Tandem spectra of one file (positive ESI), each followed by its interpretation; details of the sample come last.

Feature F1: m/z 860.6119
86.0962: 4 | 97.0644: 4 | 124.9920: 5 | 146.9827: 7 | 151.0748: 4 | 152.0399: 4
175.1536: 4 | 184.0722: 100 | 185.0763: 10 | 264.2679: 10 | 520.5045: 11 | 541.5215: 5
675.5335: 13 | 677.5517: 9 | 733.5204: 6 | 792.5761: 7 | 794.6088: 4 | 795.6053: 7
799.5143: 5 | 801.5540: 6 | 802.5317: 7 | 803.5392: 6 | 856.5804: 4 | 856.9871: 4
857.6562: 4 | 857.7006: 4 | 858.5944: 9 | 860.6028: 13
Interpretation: Tentative composition C50H87NO8P+. Observed at 778 s.

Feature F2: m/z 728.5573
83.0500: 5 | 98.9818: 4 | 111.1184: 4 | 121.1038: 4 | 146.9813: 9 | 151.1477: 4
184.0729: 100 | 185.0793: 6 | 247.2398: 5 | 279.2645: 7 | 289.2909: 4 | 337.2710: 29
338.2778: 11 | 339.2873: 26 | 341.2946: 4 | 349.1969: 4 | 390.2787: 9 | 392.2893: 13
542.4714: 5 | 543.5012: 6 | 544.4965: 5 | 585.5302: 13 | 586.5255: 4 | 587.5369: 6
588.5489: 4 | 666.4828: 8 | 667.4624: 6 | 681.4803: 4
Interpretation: Tentative composition C41H79NO7P+. Class: Glycerophospholipids. Observed at 769 s.

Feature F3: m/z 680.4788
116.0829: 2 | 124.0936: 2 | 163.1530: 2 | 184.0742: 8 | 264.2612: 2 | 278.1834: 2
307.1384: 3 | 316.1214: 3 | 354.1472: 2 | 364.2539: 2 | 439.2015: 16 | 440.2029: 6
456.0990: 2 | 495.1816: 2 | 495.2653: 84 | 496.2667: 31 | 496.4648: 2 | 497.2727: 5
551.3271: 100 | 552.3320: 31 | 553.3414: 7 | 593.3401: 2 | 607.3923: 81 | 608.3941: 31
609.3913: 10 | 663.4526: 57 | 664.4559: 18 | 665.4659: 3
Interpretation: [M+NH4]+ of C42H63O4P; probably Tris(2,4-di-tert-butylphenyl)phosphate, CC(C)(C)c1ccc(OP(=O)(Oc2ccc(C(C)(C)C)cc2C(C)(C)C)Oc2ccc(C(C)(C)C)cc2C(C)(C)C)c(C(C)(C)C)c1 or a near isomer. Class: Organic phosphoric acids and derivatives. Observed at 785 s.
Structure candidates for C42H63O4P [M+NH4]+, most likely first: Tris(2,4-di-tert-butylphenyl)phosphate, CC(C)(C)c1ccc(OP(=O)(Oc2ccc(C(C)(C)C)cc2C(C)(C)C)Oc2ccc(C(C)(C)C)cc2C(C)(C)C)c(C(C)(C)C)c1, p=0.40; not listed, p=0.60

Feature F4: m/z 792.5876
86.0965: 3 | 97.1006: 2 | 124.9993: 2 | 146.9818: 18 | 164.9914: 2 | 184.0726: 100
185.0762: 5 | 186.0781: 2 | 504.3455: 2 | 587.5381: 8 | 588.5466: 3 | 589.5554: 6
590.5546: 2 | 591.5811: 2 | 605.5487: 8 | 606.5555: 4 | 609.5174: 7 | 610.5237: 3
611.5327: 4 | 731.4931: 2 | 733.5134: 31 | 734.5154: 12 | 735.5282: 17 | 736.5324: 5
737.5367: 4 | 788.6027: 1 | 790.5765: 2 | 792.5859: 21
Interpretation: Tentative composition C46H83NO7P+. This ion alone may not settle the call. Observed at 794 s.

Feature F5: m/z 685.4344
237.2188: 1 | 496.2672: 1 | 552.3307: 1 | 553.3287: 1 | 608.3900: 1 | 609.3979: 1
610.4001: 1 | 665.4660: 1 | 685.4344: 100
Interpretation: Tentative composition C42H63NaO4P+. This ion alone may not settle the call. Observed at 785 s.

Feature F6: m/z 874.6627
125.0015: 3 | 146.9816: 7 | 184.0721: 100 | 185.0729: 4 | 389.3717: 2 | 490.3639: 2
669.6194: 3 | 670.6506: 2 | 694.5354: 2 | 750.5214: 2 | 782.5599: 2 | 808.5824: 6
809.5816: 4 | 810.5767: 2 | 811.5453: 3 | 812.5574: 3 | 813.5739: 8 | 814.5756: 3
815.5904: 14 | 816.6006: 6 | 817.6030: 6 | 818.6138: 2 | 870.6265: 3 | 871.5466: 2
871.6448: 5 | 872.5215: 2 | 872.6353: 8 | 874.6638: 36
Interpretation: A weak lead: PC O-44:7, C52H92NO7P, [M+H]+. This scan alone may not settle the call. Observed at 792 s.

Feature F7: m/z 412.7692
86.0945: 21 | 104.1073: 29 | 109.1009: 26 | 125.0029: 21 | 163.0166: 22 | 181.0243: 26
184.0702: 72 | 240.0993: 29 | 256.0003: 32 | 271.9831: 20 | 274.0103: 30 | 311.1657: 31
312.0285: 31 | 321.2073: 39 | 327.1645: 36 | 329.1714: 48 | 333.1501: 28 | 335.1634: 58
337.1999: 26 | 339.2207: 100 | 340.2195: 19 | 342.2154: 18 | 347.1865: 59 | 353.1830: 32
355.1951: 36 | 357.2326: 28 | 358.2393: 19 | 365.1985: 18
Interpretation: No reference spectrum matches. No formula scored well. By mass alone: 109.1009 C8H13+, 104.1073 C5H14NO+. Observed at 803 s.

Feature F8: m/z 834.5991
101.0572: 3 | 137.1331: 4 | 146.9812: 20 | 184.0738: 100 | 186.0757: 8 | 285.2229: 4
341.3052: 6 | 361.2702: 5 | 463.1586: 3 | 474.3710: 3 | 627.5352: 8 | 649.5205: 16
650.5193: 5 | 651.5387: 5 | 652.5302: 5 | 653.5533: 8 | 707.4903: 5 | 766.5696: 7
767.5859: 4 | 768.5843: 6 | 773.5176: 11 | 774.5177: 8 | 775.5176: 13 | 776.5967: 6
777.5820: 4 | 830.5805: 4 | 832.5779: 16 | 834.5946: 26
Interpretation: The ion is C48H85NO8P+. This scan alone may not settle the call. Observed at 781 s.

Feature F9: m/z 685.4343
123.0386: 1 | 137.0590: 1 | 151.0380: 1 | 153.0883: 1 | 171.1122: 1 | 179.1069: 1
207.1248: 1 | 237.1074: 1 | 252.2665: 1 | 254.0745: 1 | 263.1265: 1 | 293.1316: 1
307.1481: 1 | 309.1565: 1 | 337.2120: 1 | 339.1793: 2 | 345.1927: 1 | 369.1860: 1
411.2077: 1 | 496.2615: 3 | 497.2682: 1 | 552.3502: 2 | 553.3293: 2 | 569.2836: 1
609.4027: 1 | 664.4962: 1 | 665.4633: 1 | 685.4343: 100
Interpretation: Tentative composition C42H63NaO4P+. This ion alone may not settle the call. Observed at 783 s.

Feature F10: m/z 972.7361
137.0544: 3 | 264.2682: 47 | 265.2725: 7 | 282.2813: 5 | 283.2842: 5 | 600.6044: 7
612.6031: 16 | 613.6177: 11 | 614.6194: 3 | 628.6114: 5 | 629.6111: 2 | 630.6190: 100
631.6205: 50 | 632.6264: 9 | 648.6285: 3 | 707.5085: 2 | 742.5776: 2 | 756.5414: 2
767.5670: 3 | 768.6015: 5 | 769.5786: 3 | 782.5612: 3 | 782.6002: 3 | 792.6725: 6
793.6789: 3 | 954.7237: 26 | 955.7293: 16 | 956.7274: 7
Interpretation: The ion is C54H102NO13+. Observed at 769 s.

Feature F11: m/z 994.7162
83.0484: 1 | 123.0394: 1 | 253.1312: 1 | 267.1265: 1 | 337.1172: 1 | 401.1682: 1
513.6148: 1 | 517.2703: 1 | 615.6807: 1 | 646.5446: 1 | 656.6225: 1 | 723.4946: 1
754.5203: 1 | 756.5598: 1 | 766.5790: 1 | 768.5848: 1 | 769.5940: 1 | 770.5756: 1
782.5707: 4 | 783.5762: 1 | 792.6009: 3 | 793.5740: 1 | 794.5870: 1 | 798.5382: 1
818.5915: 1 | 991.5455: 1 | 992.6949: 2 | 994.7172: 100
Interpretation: A weak lead: Hex2Cer 42:2;O2, C54H101NO13, [M+Na]+. This ion alone may not settle the call. Observed at 780 s.

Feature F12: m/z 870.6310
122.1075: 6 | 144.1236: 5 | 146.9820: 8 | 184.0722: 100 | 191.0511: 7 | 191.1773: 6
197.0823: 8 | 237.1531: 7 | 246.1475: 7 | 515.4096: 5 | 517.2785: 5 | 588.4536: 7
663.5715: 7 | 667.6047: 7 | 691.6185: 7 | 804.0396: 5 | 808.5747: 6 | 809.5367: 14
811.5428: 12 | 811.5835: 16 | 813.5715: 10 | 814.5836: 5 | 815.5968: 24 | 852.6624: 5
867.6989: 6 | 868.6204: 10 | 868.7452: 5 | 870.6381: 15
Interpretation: Tentative composition C50H90NNaO7P+. This ion alone may not settle the call. Observed at 773 s.

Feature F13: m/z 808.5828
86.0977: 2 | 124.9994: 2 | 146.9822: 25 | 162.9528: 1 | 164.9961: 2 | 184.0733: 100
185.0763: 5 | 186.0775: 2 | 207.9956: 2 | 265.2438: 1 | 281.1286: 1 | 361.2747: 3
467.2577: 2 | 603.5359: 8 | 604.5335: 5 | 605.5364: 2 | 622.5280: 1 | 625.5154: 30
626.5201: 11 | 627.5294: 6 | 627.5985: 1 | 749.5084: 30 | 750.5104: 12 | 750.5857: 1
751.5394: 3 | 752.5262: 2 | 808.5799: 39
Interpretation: Tentative composition C44H84NNaO8P+. This scan alone may not settle the call. Observed at 779 s.

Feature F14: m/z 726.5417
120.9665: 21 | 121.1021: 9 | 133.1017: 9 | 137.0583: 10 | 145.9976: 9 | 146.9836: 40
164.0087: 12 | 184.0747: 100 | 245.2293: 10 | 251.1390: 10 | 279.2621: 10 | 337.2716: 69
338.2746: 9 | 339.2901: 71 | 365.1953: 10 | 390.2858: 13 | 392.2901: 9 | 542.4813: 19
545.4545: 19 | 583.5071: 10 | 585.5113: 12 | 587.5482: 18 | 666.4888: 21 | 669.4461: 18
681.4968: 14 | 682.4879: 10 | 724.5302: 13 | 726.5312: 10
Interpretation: A weak lead: PE O-36:4, C41H76NO7P, [M+H]+. Observed at 771 s.

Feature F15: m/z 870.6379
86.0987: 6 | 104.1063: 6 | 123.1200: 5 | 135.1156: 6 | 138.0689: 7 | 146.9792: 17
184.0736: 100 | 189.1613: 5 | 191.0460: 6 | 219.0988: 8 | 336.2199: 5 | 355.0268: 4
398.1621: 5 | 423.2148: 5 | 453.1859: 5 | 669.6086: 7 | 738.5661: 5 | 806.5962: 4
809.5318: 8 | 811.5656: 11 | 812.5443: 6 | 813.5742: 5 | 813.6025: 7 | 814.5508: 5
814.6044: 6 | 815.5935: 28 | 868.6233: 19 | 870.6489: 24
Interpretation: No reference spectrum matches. No formula scored well. Losses from the precursor: C3H9N to 811.5656. By mass alone: 104.1063 C5H14NO+. Observed at 775 s.

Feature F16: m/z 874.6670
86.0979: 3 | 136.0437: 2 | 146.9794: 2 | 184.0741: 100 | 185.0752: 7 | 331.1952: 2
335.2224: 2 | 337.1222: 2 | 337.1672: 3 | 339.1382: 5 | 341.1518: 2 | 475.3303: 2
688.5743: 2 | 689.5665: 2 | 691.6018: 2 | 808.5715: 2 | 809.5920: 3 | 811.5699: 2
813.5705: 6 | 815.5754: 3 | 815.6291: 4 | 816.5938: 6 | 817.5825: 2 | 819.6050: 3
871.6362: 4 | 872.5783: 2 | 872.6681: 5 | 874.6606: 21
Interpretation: Ion C52H93NO7P+, likely [M+H]+ of C52H92NO7P; structure open. This scan alone may not settle the call. Observed at 761 s.

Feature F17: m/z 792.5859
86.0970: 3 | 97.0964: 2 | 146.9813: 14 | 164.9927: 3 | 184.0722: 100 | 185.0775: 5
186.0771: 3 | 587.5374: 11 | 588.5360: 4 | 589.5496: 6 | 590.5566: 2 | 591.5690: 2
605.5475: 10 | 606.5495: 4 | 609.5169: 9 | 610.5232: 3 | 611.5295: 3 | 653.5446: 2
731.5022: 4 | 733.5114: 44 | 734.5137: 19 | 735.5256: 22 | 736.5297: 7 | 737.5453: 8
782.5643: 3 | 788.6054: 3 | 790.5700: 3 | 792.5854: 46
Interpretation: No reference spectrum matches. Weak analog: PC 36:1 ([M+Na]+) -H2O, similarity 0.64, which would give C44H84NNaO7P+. No formula scored well. Losses from the precursor: C3H9N to 733.5114. Observed at 793 s.

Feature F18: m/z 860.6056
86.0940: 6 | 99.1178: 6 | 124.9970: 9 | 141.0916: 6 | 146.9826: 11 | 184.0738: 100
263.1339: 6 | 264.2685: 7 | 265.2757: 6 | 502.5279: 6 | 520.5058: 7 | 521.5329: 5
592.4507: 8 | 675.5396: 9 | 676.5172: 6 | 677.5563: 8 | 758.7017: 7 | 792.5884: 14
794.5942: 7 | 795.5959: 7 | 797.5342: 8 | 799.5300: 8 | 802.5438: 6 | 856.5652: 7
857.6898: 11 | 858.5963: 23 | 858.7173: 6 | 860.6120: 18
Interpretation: Tentative composition C50H85NO8P+. The selected precursor is its M+2 isotope peak. Observed at 773 s.

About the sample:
Source: Homo sapiens
Acquired on: maXis
Study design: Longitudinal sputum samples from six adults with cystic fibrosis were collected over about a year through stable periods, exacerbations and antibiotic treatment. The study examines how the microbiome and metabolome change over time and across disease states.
Material: sputum
Method: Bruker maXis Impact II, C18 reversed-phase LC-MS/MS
Clinical group: cystic fibrosis
Extract: ethyl acetate and methanol
Data set: Longitudinal CF Sputum Samples
